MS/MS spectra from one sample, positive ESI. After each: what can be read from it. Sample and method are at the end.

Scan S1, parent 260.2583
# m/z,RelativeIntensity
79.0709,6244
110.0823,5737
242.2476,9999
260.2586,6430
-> Ion C15H34NO2+, likely [M+H]+ of C15H33NO2; structure open. Retention time: 593 s. Energy setting: 35.

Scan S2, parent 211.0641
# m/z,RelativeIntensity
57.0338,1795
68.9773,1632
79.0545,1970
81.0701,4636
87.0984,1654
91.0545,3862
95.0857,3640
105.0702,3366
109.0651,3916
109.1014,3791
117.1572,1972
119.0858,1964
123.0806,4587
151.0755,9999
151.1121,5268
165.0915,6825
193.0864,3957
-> Small ions: 123.0806 C8H11O+, 119.0858 C9H11+, 109.0651 C7H9O+, 105.0702 C8H9+, 95.0857 C7H11+, 91.0545 C7H7+, 81.0701 C6H9+, 79.0545 C6H7+, 57.0338 C3H5O+. Possible markers: 91.0545 (benzyl or tropylium). No confident formula. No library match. The spectrum may be mixed. Retention time: 585 s. Energy setting: 35.

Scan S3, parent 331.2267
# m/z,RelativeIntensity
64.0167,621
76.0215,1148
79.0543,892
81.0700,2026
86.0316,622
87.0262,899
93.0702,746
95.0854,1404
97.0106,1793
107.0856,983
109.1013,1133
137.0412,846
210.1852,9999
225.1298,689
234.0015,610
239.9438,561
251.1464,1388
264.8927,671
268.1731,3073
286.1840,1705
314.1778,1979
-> Tentative composition C21H31O3+. This spectrum alone may not be enough to confirm it. Much of the strong signal is not assigned to this ion. The spectrum may be mixed. Retention time: 606 s. Energy setting: 35.

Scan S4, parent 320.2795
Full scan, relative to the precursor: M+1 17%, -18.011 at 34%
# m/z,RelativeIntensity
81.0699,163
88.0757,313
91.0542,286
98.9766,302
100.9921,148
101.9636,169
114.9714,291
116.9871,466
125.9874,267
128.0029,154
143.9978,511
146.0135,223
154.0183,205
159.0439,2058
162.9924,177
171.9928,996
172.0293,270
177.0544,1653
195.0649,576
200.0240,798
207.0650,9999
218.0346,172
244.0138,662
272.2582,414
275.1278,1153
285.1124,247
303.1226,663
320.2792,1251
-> Tentative composition C17H38NO4+. This spectrum alone may not be enough to confirm it. Much of the strong signal is not assigned to this ion. Retention time: 592 s. Energy setting: 35.

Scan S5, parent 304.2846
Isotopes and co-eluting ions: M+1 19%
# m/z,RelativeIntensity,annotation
62.9307,642,
69.0700,2402,C5H9+
83.0856,1955,C6H11+
88.0758,2749,C4H10NO+
106.0862,5200,C4H12NO2+
118.0862,4013,C5H12NO2+
132.1564,716,
138.9957,757,
195.7965,817,
199.0109,702,
219.0497,703,
286.2732,1431,C17H36NO2+ loss of H2O
304.2845,9999,precursor
-> Ion C17H38NO3+, likely [M+H]+ of C17H37NO3; structure open. Retention time: 605 s. Energy setting: 35.
Structure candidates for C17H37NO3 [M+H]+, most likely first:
0.14 CCCCCCCCCCCC(O)CN(CCO)CCO (in silico)
0.03 CCCCCCCCCC(O)CCCN(CCO)CCO (in silico)
0.83 none of these

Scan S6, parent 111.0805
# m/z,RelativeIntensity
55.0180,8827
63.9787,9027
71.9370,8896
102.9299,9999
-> Tentative composition C7H11O+. Much of the strong signal is not assigned to this ion. The spectrum may be mixed. Retention time: 603 s. Energy setting: 35.

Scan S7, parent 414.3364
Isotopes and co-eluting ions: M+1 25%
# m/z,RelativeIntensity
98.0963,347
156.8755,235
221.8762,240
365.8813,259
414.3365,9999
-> Tentative composition C27H44NO2+. Retention time: 592 s. Energy setting: 35.

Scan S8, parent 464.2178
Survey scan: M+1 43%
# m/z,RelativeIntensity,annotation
102.0550,1399,C4H8NO2+
119.0814,349,
177.0867,1808,C6H13N2O4+
189.0138,210,
189.7928,209,
193.0807,175,
211.1227,225,
217.0591,204,
237.1024,303,
238.1094,420,
269.1284,597,C16H17N2O2+
271.1078,588,C15H15N2O3+
279.1125,297,
297.1235,9149,C17H17N2O3+
331.1662,384,C18H23N2O4+
332.1754,303,
343.1278,331,
404.1972,269,
412.7461,254,
419.9715,231,
464.2180,9999,precursor
-> Ion C26H30N3O5+, likely [M+H]+ of C26H29N3O5; structure open. Retention time: 589 s. Energy setting: 35.

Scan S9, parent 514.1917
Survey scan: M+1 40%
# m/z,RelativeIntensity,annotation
159.0442,262,
177.0546,248,
195.0652,550,C10H11O4+
207.0653,9999,C11H11O4+
208.0686,108,
223.0603,152,
275.1280,1628,C16H19O4+
285.1123,383,
303.1229,2380,C17H19O5+
321.1333,7299,C17H21O6+
322.1373,128,
-> [M+NH4]+ of C23H28O12; probably mycophenolic acid acyl glucuronide, COc1c(C)c2c(c(O)c1CC=C(C)CCC(=O)OC1OC(C(=O)O)C(O)C(O)C1O)C(=O)OC2 or a near isomer. Class: Organooxygen compounds. Retention time: 588 s. Energy setting: 35.
Structure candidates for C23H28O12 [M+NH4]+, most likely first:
0.70 mycophenolic acid acyl glucuronide, COc1c(C)c2c(c(O)c1CC=C(C)CCC(=O)OC1OC(C(=O)O)C(O)C(O)C1O)C(=O)OC2
0.14 mycophenolic acid glucuronide, COc1c(C)c2c(c(OC3OC(C(=O)O)C(O)C(O)C3O)c1CC=C(C)CCC(=O)O)C(=O)OC2
0.16 none of these

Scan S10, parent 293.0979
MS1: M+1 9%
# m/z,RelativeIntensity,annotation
86.0602,2968,C4H8NO+
88.1009,2252,
114.0554,2126,C5H8NO2+
132.0655,9999,C5H10NO3+
137.1682,2612,
160.0604,8222,C6H10NO4+
-> [M+H]+ of C10H16N2O8; best candidate, uncertain: EDTA, O=C(O)CN(CCN(CC(=O)O)CC(=O)O)CC(=O)O. Class: Carboxylic acids and derivatives. Retention time: 595 s. Energy setting: 35.
Structure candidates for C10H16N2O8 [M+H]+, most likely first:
0.70 EDTA, O=C(O)CN(CCN(CC(=O)O)CC(=O)O)CC(=O)O
0.30 none of these

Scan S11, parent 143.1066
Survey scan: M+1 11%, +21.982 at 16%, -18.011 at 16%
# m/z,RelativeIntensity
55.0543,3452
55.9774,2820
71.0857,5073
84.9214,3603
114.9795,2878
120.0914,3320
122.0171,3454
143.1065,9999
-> Tentative composition C8H15O2+. Retention time: 602 s. Energy setting: 35.

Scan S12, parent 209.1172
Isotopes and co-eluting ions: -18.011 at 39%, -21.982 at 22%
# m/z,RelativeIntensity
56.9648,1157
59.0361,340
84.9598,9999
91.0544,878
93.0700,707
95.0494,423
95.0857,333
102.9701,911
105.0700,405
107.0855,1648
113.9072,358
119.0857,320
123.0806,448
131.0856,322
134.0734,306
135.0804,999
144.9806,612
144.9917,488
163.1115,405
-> Ion formula C12H17O3+; adduct and structure open. Another ion of the same compound would help confirm this. Much of the strong signal is not assigned to this ion. Retention time: 590 s. Energy setting: 35.

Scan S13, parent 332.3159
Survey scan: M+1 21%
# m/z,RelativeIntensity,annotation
88.0757,1568,C4H10NO+
106.0863,1662,C4H12NO2+
314.3059,2827,C19H40NO2+ loss of H2O
332.3156,9999,precursor
-> Ion C19H42NO3+, likely [M+H]+ of C19H41NO3; structure open. Retention time: 604 s. Energy setting: 35.

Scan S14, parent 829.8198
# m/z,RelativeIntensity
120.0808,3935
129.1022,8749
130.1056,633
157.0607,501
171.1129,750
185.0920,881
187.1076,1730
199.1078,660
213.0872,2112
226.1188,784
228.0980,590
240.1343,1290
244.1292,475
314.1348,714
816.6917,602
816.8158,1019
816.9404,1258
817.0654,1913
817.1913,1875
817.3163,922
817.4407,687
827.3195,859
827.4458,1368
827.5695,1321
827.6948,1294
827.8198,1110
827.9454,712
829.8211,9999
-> Small ions: 171.1129 C8H15N2O2+, 157.0607 C6H9N2O3+, 129.1022 C6H13N2O+, 120.0808 C8H10N+. Possible markers: 120.0808 (phenylalanine immonium). No confident formula. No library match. The spectrum may be mixed. Retention time: 601 s. Energy setting: 35.

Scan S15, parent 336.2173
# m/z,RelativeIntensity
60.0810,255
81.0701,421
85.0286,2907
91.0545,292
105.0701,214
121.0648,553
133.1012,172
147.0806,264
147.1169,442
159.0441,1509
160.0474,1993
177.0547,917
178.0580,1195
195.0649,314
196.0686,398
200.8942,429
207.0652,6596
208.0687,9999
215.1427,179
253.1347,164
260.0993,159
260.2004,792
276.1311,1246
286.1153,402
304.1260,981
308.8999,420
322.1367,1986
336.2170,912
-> Tentative composition C19H30NO4+. This scan alone may not settle the call. Much of the strong signal is not assigned to this ion. The spectrum may be mixed. Retention time: 587 s. Energy setting: 35.

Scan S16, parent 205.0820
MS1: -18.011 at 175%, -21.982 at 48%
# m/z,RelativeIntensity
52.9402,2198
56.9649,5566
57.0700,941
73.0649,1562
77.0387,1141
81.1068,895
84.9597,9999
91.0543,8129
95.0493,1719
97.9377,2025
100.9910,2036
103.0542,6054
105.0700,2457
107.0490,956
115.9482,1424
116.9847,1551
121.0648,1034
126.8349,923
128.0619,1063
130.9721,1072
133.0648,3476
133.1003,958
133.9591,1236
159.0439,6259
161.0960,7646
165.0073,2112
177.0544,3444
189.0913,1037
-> Ion formula C7H13N2O5+; adduct and structure open. This scan alone may not settle the call. Much of the strong signal is not assigned to this ion. Retention time: 586 s. Energy setting: 35.

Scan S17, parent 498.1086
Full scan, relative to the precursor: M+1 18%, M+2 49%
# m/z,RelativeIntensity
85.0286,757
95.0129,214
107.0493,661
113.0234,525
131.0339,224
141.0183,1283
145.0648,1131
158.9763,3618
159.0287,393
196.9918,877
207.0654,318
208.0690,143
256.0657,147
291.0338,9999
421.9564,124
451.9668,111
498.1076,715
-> Small ions: 141.0183 C6H5O4+, 113.0234 C5H5O3+, 107.0493 C7H7O+, 85.0286 C4H5O2+. No confident formula. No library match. Retention time: 586 s. Energy setting: 35.

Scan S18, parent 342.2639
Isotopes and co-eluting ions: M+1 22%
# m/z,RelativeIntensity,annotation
60.0811,728,C3H10N+
81.0702,2355,C6H9+
84.0811,765,C5H10N+
95.0859,603,C7H11+
122.9645,453,
123.1171,3767,C9H15+
129.8642,372,
140.1438,2020,C9H18N+
166.8061,376,
168.0353,492,
182.9596,568,
184.0662,604,
184.9757,530,
193.9755,567,
228.0566,1047,
254.0361,389,
259.2570,444,
265.9965,525,
296.1278,1005,
298.0266,464,
310.3716,394,
312.8659,364,
329.1301,408,
342.2647,9999,precursor
-> Tentative composition C19H36NO4+. Retention time: 582 s. Energy setting: 35.
Structure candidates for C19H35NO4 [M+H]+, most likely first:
0.10 CC1(C)CC(OC(=O)CCCCCCCCC(=O)O)CC(C)(C)N1
0.90 none of these

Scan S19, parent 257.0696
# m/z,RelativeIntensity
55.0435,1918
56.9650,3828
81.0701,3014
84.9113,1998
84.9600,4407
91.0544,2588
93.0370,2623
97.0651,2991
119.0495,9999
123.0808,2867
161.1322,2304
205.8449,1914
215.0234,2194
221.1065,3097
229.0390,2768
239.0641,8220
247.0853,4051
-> Small ions: 123.0808 C8H11O+, 97.0651 C6H9O+, 91.0544 C7H7+, 81.0701 C6H9+. Possible markers: 91.0544 (benzyl or tropylium). No confident formula. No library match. The spectrum may be mixed. Retention time: 583 s. Energy setting: 35.

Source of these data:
Mass spectrometer: Thermo Orbitrap ID-X tribrid
Run type: pooled QC
Sample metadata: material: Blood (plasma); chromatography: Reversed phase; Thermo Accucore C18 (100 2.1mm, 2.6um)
Title: Metabolomics of COVID patients
